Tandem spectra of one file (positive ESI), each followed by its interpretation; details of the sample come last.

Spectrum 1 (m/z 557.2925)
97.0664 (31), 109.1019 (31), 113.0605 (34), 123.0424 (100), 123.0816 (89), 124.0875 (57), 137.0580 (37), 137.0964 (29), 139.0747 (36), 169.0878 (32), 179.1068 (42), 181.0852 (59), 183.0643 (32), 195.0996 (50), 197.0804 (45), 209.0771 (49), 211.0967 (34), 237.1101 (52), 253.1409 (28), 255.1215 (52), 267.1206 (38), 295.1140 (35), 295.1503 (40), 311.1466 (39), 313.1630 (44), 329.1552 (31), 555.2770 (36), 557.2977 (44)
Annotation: Low-mass fragments fit 113.0605 C6H9O2+, 109.1019 C8H13+. RT 10.5 min.

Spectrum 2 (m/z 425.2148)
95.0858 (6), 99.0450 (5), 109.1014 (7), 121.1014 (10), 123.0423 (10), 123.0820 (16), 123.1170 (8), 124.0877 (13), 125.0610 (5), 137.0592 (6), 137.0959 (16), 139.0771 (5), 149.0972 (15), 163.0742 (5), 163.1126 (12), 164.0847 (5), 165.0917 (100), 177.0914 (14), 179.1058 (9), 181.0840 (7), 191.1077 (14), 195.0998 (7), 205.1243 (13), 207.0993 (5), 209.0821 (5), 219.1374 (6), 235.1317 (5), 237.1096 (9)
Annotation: Likely formula C20H34O8 ([M+Na]+, ion C20H34NaO8+). A better scan would help confirm this. Estimated probability 0.85. RT 10.6 min.
Fragment ions: 95.0858 C7H11+ | 99.0450 C5H7O2+ | 109.1014 C8H13+ | 121.1014 C9H13+ | 123.1170 C9H15+ | 137.0959 C9H13O+ | 163.0742 C10H11O2+ | 163.1126 C11H15O+ | 165.0917 C10H13O2+ | 177.0914 C11H13O2+ | 179.1058 C11H15O2+ | 181.0840 C8H14NaO3+ | 191.1077 C12H15O2+ | 195.0998 C9H16NaO3+ | 207.0993 C10H16NaO3+ | 219.1374 C14H19O2+

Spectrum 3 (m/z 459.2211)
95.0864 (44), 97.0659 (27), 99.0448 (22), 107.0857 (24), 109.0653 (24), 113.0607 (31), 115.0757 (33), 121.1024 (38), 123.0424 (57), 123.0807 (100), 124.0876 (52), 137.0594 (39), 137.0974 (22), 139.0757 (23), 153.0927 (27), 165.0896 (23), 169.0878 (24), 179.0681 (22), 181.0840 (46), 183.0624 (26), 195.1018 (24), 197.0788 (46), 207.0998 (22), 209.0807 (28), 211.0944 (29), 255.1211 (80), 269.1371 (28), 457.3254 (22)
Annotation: Low-mass fragments fit 115.0757 C6H11O2+, 113.0607 C6H9O2+, 109.0653 C7H9O+, 107.0857 C8H11+, 99.0448 C5H7O2+, 97.0659 C6H9O+, 95.0864 C7H11+. RT 10.6 min.

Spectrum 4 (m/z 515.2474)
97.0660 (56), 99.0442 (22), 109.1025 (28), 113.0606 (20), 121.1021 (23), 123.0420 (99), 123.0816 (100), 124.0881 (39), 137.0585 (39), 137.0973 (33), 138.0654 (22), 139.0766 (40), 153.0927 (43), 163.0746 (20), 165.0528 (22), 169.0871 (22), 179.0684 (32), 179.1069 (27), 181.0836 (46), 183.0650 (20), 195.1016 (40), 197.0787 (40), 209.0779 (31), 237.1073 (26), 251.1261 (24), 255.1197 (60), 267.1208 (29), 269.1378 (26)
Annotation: Ion formula probably C21H35N6O9+. This spectrum alone may not be enough to confirm it. Estimated probability 0.63. RT 10.6 min.
Fragment ions: 99.0442 C5H7O2+ | 113.0606 C6H9O2+ | 121.1021 C9H13+ | 138.0654 C6H8N3O+ | 163.0746 C10H11O2+ | 169.0871 C9H13O3+ | 179.0684 C6H7N6O+ | 179.1069 C11H15O2+ | 181.0836 C6H9N6O+ | 183.0650 C9H11O4+ | 195.1016 C11H15O3+

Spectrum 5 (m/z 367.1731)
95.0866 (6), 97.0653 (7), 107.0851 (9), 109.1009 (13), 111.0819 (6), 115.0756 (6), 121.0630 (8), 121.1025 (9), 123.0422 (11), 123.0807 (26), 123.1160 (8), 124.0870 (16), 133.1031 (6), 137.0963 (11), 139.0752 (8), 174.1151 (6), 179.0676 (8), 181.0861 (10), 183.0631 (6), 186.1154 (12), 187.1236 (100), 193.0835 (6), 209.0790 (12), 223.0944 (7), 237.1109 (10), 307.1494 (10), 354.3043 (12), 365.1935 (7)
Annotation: Ion formula probably C17H28NaO7+. A better scan would help confirm this. Some main peaks are unassigned, so the spectrum may be mixed. RT 10.6 min.

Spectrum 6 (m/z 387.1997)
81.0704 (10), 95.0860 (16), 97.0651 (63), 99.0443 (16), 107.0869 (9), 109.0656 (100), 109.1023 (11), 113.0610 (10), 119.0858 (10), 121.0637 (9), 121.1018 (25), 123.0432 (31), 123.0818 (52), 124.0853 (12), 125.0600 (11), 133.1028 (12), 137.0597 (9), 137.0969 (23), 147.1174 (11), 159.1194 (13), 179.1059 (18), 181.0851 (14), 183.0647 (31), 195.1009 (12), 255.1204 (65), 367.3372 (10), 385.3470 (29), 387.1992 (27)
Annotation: Likely formula C17H32O8 ([M+Na]+, ion C17H32NaO8+). A better scan would help confirm this. Estimated probability 0.70. RT 10.7 min.
Fragment ions: 81.0704 C6H9+ | 95.0860 C7H11+ | 97.0651 C6H9O+ | 99.0443 C5H7O2+ | 109.0656 C7H9O+ | 119.0858 C9H11+ | 121.0637 C8H9O+ | 121.1018 C9H13+ | 125.0600 C7H9O2+ | 137.0969 C9H13O+ | 147.1174 C11H15+ | 179.1059 C11H15O2+ | 181.0851 C10H13O3+ | 183.0647 C9H11O4+ | 195.1009 C11H15O3+ | 387.1992 C17H32NaO8+ precursor

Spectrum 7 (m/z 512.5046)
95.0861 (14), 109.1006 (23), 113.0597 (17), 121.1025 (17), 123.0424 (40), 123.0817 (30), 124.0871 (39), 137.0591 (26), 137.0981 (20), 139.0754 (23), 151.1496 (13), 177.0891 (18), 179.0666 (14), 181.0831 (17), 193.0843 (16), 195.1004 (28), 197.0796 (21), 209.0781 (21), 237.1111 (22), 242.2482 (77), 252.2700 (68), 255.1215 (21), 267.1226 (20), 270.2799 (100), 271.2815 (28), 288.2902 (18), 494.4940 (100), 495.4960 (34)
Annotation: Likely formula C32H65NO3 ([M+H]+, ion C32H66NO3+). RT 10.7 min.

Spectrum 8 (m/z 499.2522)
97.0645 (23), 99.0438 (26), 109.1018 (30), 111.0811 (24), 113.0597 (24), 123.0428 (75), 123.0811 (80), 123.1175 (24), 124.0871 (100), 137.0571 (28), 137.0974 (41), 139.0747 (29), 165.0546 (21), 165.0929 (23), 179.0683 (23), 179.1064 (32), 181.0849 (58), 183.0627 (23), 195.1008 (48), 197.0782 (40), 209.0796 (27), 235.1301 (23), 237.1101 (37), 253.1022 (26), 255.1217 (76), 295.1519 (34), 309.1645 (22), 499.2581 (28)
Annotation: Ion formula probably C23H40NaO10+. Estimated probability 0.56. RT 10.7 min.
Fragment ions: 97.0645 C6H9O+ | 99.0438 C5H7O2+ | 109.1018 C8H13+ | 111.0811 C7H11O+ | 113.0597 C6H9O2+ | 123.1175 C9H15+ | 139.0747 C8H11O2+ | 165.0546 C9H9O3+ | 179.0683 C8H12NaO3+ | 179.1064 C11H15O2+ | 181.0849 C10H13O3+ | 183.0627 C7H12NaO4+ | 195.1008 C11H15O3+ | 235.1301 C12H20NaO3+ | 253.1022 C20H13+

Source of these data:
Study organism: Homo sapiens
Acquired on: maXis
Run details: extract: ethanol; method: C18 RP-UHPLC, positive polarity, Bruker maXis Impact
Title: CIAO C18-LC-MS/MS Positive Polarity
Keywords: fecal, plasma, food
